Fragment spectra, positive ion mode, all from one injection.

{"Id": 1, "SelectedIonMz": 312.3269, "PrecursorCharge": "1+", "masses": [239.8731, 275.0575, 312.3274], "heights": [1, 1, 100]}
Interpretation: Best ion formula, uncertain: C20H42NO+. This scan alone may not settle the call. RT 843 s.

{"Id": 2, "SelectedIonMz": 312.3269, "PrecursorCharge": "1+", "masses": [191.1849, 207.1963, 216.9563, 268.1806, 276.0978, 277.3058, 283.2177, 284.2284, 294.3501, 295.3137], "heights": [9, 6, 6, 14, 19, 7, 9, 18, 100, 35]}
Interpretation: Best ion formula, uncertain: C20H42NO+. This scan alone may not settle the call. Much of the strong signal is not assigned to this ion. RT 843 s.

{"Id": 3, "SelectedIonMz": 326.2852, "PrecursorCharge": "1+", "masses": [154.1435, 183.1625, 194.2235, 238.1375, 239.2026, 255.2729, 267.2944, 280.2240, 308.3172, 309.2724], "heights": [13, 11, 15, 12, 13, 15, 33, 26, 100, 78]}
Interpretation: Best ion formula, uncertain: C23H36N+. This scan alone may not settle the call. Much of the strong signal is not assigned to this ion. RT 848 s.

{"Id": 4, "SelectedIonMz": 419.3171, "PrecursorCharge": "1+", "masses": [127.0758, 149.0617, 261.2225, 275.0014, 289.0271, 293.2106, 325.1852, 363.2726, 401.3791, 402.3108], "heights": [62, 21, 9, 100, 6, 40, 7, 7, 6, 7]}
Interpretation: Best ion formula, uncertain: C26H43O4+. Much of the strong signal is not assigned to this ion. RT 850 s.

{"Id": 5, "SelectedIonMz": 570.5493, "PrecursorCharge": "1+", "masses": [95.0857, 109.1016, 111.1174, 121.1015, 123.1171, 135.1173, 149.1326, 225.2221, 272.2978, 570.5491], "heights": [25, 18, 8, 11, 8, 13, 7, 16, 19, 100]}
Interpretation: Small ions: 149.1326 C11H17+, 135.1173 C10H15+, 123.1171 C9H15+, 121.1015 C9H13+, 111.1174 C8H15+, 109.1016 C8H13+, 95.0857 C7H11+. RT 851 s.

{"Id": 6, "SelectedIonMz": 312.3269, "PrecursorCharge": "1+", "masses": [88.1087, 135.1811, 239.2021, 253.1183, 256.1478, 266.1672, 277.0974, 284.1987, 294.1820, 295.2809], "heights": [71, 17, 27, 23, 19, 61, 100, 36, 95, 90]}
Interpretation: Ion formula C20H42NO+; adduct and structure open. This scan alone may not settle the call. Much of the strong signal is not assigned to this ion. RT 853 s.

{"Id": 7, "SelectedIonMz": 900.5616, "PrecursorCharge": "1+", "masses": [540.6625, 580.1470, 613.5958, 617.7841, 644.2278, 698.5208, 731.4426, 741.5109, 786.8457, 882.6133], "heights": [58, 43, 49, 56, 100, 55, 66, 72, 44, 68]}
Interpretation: Best ion formula, uncertain: C47H83NO13P+. This ion alone may not settle the call. RT 863 s.

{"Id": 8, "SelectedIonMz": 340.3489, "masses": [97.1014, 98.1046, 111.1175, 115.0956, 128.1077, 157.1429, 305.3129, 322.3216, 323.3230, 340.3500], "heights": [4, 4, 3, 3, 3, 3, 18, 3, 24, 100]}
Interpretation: Mass differences fit NH3 to 323.3230, H2O + NH3 to 305.3129. Small ions: 128.1077 C7H14NO+, 111.1175 C8H15+, 97.1014 C7H13+. RT 867 s.

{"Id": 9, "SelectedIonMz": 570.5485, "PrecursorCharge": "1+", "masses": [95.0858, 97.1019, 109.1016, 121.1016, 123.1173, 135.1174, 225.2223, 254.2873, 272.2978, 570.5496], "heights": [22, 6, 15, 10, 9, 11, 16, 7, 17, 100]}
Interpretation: Small ions: 135.1174 C10H15+, 123.1173 C9H15+, 121.1016 C9H13+, 109.1016 C8H13+, 97.1019 C7H13+, 95.0858 C7H11+. RT 875 s.

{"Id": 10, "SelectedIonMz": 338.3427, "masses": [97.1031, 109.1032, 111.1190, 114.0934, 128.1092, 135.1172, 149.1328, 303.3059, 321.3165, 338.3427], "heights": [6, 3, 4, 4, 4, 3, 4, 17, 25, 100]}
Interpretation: A weak lead: FA 22:1 amide, C22H43NO, [M+H]+. RT 880 s.
Peak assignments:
  135.1172 = C10H15+
  149.1328 = C11H17+ loss of C11H27NO
  303.3059 = C22H39+ loss of H2O + NH3
  321.3165 = C22H41O+ loss of NH3
  338.3427 = precursor

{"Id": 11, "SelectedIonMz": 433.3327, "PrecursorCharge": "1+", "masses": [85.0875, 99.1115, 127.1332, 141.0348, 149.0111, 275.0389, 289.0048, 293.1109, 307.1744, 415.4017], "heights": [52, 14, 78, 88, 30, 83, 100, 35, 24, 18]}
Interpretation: Best ion formula, uncertain: C27H45O4+. Much of the strong signal is not assigned to this ion. RT 886 s.

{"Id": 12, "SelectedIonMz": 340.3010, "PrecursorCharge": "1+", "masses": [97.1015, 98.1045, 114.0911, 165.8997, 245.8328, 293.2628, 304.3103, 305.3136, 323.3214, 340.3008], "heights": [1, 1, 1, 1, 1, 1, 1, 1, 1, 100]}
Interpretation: Ion formula C24H38N+; adduct and structure open. This scan alone may not settle the call. RT 887 s.

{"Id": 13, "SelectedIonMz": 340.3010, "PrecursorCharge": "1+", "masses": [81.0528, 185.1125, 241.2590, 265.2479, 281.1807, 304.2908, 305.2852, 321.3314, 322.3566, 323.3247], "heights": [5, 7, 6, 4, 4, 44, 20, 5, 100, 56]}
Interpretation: Ion formula C24H38N+; adduct and structure open. This scan alone may not settle the call. Much of the strong signal is not assigned to this ion. RT 887 s.

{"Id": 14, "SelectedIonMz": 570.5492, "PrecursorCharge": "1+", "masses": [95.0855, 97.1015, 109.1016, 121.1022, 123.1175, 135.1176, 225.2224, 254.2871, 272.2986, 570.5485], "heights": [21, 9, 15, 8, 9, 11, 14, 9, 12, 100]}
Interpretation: Small ions: 135.1176 C10H15+, 123.1175 C9H15+, 121.1022 C9H13+, 109.1016 C8H13+, 97.1015 C7H13+, 95.0855 C7H11+. Ranked ion formulas (unconfirmed): C35H72NO4+ (score 0.42, explains 55%). RT 887 s.

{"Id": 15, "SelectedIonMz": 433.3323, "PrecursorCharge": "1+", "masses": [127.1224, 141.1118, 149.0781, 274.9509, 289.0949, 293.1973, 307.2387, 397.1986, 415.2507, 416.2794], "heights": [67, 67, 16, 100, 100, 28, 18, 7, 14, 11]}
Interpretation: Best ion formula, uncertain: C27H45O4+. This scan alone may not settle the call. Much of the strong signal is not assigned to this ion. RT 897 s.

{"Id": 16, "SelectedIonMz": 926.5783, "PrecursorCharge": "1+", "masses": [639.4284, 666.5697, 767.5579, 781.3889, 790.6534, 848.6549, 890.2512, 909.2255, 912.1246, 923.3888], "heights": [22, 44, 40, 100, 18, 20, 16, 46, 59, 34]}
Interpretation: Best ion formula, uncertain: C49H85NO13P+. Much of the strong signal is not assigned to this ion. RT 913 s.

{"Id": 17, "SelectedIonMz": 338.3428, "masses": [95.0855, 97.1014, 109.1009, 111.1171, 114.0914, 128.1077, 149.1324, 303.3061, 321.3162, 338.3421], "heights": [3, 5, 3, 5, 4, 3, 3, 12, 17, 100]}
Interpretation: A weak lead: FA 22:1 amide, C22H43NO, [M+H]+. RT 914 s.
Peak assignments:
  95.0855 = C7H11+
  97.1014 = C7H13+
  109.1009 = C8H13+
  111.1171 = C8H15+
  114.0914 = C6H12NO+
  128.1077 = C7H14NO+
  149.1324 = C11H17+ loss of C11H27NO
  303.3061 = C22H39+ loss of H2O + NH3
  321.3162 = C22H41O+ loss of NH3
  338.3421 = precursor

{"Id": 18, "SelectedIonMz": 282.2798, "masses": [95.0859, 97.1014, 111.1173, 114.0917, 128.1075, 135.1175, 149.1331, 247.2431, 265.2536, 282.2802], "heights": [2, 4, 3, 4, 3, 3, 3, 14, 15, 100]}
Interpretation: A weak lead: FA 18:1 amide, C18H35NO, [M+H]+. RT 924 s.
Peak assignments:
  95.0859 = C7H11+ loss of C11H25NO
  97.1014 = C7H13+ loss of C11H23NO
  111.1173 = C8H15+ loss of C10H21NO
  114.0917 = C6H12NO+ loss of C12H24
  128.1075 = C7H14NO+ loss of C11H22
  135.1175 = C10H15+ loss of C8H21NO
  149.1331 = C11H17+ loss of C7H19NO
  247.2431 = C18H31+ loss of H2O + NH3
  265.2536 = C18H33O+ loss of NH3
  282.2802 = precursor

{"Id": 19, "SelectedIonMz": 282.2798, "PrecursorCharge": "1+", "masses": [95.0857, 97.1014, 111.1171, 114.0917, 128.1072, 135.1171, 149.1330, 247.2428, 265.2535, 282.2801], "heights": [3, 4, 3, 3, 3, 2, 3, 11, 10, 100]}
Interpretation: A weak lead: FA 18:1 amide, C18H35NO, [M+H]+. RT 944 s.
Peak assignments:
  95.0857 = C7H11+ loss of C11H25NO
  97.1014 = C7H13+ loss of C11H23NO
  111.1171 = C8H15+ loss of C10H21NO
  114.0917 = C6H12NO+ loss of C12H24
  128.1072 = C7H14NO+ loss of C11H22
  135.1171 = C10H15+ loss of C8H21NO
  149.1330 = C11H17+ loss of C7H19NO
  247.2428 = C18H31+ loss of H2O + NH3
  265.2535 = C18H33O+ loss of NH3
  282.2801 = precursor

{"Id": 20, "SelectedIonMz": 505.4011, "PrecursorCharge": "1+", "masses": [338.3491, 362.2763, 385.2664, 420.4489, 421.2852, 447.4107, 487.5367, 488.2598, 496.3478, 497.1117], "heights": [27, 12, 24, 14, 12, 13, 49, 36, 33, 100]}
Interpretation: Best ion formula, uncertain: C30H53N2O4+. This scan alone may not settle the call. Much of the strong signal is not assigned to this ion. RT 946 s.

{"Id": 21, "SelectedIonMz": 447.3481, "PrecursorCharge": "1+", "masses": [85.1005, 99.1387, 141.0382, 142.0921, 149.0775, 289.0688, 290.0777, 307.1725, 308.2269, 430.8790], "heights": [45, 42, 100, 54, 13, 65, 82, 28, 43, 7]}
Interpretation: Best ion formula, uncertain: C28H47O4+. Much of the strong signal is not assigned to this ion. RT 949 s.

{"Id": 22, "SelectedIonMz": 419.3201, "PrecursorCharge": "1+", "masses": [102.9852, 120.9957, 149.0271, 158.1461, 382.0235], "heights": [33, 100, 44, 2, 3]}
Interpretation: Ranked ion formulas (unconfirmed): C23H47O4S+ (score 0.46, explains 65%). RT 955 s.

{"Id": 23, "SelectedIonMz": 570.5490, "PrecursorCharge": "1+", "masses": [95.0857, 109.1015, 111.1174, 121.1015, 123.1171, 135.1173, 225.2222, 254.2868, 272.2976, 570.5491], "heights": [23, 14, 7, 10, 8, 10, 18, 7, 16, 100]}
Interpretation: Small ions: 135.1173 C10H15+, 123.1171 C9H15+, 121.1015 C9H13+, 111.1174 C8H15+, 109.1015 C8H13+, 95.0857 C7H11+. RT 961 s.

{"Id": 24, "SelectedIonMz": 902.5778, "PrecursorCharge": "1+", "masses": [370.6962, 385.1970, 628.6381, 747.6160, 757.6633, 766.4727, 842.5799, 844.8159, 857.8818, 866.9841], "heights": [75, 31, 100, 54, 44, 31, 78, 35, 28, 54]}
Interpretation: Best ion formula, uncertain: C47H85NO13P+. RT 962 s.

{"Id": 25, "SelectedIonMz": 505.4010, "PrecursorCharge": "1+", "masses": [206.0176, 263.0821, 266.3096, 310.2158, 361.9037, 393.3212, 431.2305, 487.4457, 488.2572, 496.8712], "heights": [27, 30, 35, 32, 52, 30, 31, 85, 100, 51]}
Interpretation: Best ion formula, uncertain: C30H53N2O4+. This scan alone may not settle the call. Much of the strong signal is not assigned to this ion. RT 967 s.

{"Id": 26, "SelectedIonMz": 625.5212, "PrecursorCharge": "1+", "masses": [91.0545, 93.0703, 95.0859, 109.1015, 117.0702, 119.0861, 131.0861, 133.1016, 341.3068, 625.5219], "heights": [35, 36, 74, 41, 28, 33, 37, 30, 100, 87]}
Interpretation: Best ion formula, uncertain: C41H69O4+. RT 985 s.
Peak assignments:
  91.0545 = C7H7+
  93.0703 = C7H9+
  95.0859 = C7H11+
  109.1015 = C8H13+
  117.0702 = C9H9+
  119.0861 = C9H11+
  131.0861 = C10H11+
  133.1016 = C10H13+
  341.3068 = C21H41O3+
  625.5219 = precursor

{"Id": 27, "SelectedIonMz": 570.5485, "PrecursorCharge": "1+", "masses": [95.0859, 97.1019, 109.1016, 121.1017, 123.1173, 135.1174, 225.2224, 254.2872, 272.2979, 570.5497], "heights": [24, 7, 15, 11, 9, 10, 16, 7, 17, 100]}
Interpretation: Best ion formula, uncertain: C35H72NO4+. This scan alone may not settle the call. RT 989 s.
Peak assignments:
  95.0859 = C7H11+
  97.1019 = C7H13+
  109.1016 = C8H13+
  121.1017 = C9H13+
  123.1173 = C9H15+
  135.1174 = C10H15+
  225.2224 = C15H29O+
  570.5497 = precursor

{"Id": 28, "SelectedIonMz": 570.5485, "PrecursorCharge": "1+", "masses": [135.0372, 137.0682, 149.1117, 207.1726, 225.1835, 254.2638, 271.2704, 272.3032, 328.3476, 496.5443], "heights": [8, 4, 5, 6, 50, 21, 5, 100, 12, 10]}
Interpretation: Best ion formula, uncertain: C35H72NO4+. This scan alone may not settle the call. Much of the strong signal is not assigned to this ion. RT 989 s.

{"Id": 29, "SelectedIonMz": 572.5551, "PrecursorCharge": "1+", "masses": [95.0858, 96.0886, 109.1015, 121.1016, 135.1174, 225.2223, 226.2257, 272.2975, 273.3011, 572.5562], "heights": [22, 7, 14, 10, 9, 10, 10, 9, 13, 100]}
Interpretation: Small ions: 135.1174 C10H15+, 121.1016 C9H13+, 109.1015 C8H13+, 95.0858 C7H11+. RT 990 s.

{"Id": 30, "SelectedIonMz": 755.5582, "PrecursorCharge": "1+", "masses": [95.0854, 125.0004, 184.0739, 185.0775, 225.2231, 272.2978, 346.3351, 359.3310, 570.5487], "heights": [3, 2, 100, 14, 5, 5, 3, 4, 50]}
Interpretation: Ranked ion formulas (unconfirmed): C45H75N2O7+ (score 0.08, explains 61%). RT 991 s.

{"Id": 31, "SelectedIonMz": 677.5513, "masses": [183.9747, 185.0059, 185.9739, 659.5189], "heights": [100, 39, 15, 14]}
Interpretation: Reads as inorganic or metal-containing ion. RT 992 s.

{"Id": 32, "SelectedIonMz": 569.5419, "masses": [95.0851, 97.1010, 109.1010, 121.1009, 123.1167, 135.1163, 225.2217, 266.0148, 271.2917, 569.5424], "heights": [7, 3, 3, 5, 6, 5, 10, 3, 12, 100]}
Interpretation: Small ions: 123.1167 C9H15+, 121.1009 C9H13+, 109.1010 C8H13+, 97.1010 C7H13+. RT 993 s.

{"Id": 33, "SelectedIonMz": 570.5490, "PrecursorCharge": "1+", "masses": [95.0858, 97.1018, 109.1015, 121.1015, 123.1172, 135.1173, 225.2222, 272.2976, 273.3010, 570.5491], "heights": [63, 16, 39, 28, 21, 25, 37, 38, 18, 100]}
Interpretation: Best ion formula, uncertain: C35H72NO4+. This scan alone may not settle the call. RT 998 s.
Peak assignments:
  95.0858 = C7H11+
  97.1018 = C7H13+
  109.1015 = C8H13+
  121.1015 = C9H13+
  123.1172 = C9H15+
  135.1173 = C10H15+
  225.2222 = C15H29O+
  570.5491 = precursor

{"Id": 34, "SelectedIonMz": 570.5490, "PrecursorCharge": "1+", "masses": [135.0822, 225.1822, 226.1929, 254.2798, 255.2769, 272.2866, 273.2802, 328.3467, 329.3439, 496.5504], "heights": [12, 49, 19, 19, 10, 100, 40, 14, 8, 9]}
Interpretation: Best ion formula, uncertain: C35H72NO4+. This scan alone may not settle the call. Much of the strong signal is not assigned to this ion. RT 998 s.

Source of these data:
Sample origin: Homo sapiens
Acquired on: LTQ Orbitrap Velos
Study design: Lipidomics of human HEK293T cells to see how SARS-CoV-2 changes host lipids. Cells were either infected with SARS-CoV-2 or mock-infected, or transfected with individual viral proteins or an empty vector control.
Material: cells
Treatment: mock infection
Strain: HEK293T-ACE2
Study: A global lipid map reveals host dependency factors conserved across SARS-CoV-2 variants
